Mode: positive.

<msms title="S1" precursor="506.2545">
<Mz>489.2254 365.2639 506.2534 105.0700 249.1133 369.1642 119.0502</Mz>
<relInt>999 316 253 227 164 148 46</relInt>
<ann>"C30H33O6+ (loss of NH3)" "" "precursor" "C8H9+" "C17H15NO+•" "" ""</ann>
</msms>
Ion formula probably C30H36NO6+. It comes off at 1.5 min.

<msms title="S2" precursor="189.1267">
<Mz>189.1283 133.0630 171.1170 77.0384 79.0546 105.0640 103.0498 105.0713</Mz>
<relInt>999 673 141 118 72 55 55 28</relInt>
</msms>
Ion formula probably C13H17O+. This spectrum alone may not be enough to confirm it. It comes off at 1.6 min.

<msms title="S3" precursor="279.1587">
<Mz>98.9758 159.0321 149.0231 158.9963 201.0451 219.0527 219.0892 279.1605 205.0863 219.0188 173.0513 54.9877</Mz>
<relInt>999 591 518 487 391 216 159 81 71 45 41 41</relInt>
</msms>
Probably not a sample metabolite as such: calcium adduct ion, CaC10H27N2O4+. It comes off at 1.6 min.

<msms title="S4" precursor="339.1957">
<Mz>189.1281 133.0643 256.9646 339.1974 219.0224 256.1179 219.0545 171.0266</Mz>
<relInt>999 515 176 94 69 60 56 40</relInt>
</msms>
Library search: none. Candidate ion formulas, none certain: C22H27O3+, score 0.59. If C22H27O3+: fragment formulas: 189.1281 C13H17O+, 133.0643 C9H9O+. It comes off at 1.6 min.

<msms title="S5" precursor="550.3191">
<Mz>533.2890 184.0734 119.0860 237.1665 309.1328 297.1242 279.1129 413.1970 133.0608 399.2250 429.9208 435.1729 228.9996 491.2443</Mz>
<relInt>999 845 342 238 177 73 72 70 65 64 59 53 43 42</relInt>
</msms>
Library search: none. Formula: undetermined. Low-mass fragments fit 119.0860 C9H11+. It comes off at 1.7 min.

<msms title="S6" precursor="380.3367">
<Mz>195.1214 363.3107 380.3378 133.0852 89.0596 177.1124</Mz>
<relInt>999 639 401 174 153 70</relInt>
<ann>"C8H19O5+ (loss of C12H27N)" "C20H43O5+ (loss of NH3)" "precursor" "" "" ""</ann>
</msms>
Likely 3,6,9,12-Tetraoxatetracosan-1-ol, CCCCCCCCCCCCOCCOCCOCCOCCO or a close isomer (C20H42O5, [M+NH4]+). Likely class: Organooxygen compounds. It comes off at 1.8 min.
Candidates for C20H42O5 [M+NH4]+, with the chance of each: 3,6,9,12-Tetraoxatetracosan-1-ol, CCCCCCCCCCCCOCCOCCOCCOCCO, p=79%; 2-[2-[2-[2-(3-methylundecoxy)ethoxy]ethoxy]ethoxy]ethanol, CCCCCCCCC(C)CCOCCOCCOCCOCCO, p=4%; something else, p=17%

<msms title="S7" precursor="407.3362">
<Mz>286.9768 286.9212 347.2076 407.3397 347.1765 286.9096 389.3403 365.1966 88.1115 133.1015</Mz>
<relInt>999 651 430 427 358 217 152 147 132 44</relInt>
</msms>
Ion formula C22H47O6+; adduct and structure open. This ion alone may not settle the call. It comes off at 1.8 min.

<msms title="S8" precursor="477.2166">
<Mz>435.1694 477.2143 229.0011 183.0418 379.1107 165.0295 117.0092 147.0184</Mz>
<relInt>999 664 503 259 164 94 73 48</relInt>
<ann>"C19H33O7P2+ (loss of C3H6)" "precursor" "C5H11O6P2+" "" "" "" "" ""</ann>
</msms>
Ion formula probably C22H39O7P2+. It comes off at 1.8 min.

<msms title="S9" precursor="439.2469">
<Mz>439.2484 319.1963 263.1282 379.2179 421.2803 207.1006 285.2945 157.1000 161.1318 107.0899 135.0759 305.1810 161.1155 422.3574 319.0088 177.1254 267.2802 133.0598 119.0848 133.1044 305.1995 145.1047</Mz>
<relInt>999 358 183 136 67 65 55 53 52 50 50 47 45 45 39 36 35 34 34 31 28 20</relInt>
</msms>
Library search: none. Formula: undetermined. Low-mass fragments fit 161.1318 C12H17+, 119.0848 C9H11+. It comes off at 1.9 min.

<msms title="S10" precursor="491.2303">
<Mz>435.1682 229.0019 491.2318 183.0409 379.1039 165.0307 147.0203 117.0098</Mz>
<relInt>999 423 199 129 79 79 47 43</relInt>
<ann>"C19H33O7P2+ (loss of C4H8)" "C5H11O6P2+" "precursor" "" "" "C5H10O4P+" "C5H8O3P+" ""</ann>
</msms>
Ion formula probably C23H41O7P2+. It comes off at 1.9 min.

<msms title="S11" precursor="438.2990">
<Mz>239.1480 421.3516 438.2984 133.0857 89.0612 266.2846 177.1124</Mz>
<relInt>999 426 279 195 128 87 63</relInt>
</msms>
Ion formula probably C21H45NO6P+. It comes off at 2.0 min.

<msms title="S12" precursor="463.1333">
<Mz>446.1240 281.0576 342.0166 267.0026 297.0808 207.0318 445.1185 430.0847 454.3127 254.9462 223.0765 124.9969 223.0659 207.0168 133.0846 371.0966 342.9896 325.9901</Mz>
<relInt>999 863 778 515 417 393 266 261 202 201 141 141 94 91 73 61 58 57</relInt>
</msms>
Reads as siloxane background ion. A better scan would help confirm this. It comes off at 2.1 min.

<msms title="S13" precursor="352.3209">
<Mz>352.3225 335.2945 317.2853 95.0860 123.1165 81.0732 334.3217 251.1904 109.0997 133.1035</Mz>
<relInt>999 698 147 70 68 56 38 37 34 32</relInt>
<ann>"precursor" "C22H39O2+ (loss of NH3)" "" "C7H11+" "C9H15+" "" "" "" "" ""</ann>
</msms>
Ion formula probably C22H42NO2+. A better scan would help confirm this. It comes off at 2.1 min.

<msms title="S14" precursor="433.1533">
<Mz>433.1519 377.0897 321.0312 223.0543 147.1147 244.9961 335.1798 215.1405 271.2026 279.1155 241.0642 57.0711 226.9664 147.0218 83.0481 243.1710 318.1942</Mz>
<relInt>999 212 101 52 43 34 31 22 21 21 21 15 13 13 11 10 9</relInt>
<ann>"precursor" "C20H19NaO4P+ (loss of C4H8)" "" "" "" "C10H7NaO4P+ (loss of C14H20)" "" "C13H20NaO+" "" "" "" "" "" "" "C5H7O+" "" ""</ann>
</msms>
Ion formula probably C24H27NaO4P+. This ion alone may not settle the call. It comes off at 2.1 min.

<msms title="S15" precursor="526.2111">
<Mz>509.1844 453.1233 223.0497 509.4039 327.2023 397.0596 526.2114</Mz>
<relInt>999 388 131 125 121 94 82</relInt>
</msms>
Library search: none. Candidate ion formulas, none certain: C25H36NO9S+, score 0.52. If right, neutral C25H32O9S, [M+NH4]+. If C25H36NO9S+: main product ions: 509.1844 C25H33O9S+, 453.1233 C21H25O9S+, 397.0596 C17H17O9S+. Neutral losses: NH3 to 509.1844. It comes off at 2.1 min.

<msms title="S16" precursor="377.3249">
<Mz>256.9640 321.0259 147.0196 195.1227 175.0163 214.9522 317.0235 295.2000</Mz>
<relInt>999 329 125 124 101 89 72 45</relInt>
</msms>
Ion formula probably C21H45O5+. It comes off at 2.2 min.

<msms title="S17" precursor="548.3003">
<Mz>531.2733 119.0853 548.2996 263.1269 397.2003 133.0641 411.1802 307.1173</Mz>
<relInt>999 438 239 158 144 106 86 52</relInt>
<ann>"C33H39O6+ (loss of NH3)" "C9H11+" "precursor" "C15H19O4+" "C24H29O5+ (loss of C9H13NO)" "C9H9O+" "C24H27O6+ (loss of C9H15N)" "C16H19O6+"</ann>
</msms>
Likely formula C33H38O6 ([M+NH4]+, ion C33H42NO6+). It comes off at 2.2 min.

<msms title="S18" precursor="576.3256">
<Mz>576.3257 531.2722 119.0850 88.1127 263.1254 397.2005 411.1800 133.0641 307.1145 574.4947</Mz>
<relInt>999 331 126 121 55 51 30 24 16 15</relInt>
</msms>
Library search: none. Formula: undetermined. Low-mass fragments fit 119.0850 C9H11+, 88.1127 C5H14N+. It comes off at 2.2 min.

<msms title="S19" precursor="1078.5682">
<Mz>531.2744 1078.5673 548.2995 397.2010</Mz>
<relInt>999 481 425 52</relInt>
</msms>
Ion formula probably C66H80NO12+. This ion alone may not settle the call. Some main peaks are unassigned, so the spectrum may be mixed. It comes off at 2.2 min.

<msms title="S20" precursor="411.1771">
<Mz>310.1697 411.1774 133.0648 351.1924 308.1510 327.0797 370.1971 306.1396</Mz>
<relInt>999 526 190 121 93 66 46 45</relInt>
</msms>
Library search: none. Candidate ion formulas, none certain: C20H31N2O3S2+, score 0.11. It comes off at 2.2 min.

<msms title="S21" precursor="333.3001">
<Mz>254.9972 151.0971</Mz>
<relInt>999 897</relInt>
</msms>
Ion formula C19H41O4+; adduct and structure open. A better scan would help confirm this. It comes off at 2.2 min.

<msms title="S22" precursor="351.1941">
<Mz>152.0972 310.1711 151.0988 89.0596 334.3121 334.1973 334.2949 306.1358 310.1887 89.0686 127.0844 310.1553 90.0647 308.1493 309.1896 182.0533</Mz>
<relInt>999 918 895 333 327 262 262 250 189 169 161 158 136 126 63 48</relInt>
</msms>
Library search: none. Formula: undetermined. Neutral losses: C2H7N to 306.1358. Low-mass fragments fit 89.0596 C4H9O2+. It comes off at 2.2 min.

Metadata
Organism listed for the study: Homo sapiens
Study: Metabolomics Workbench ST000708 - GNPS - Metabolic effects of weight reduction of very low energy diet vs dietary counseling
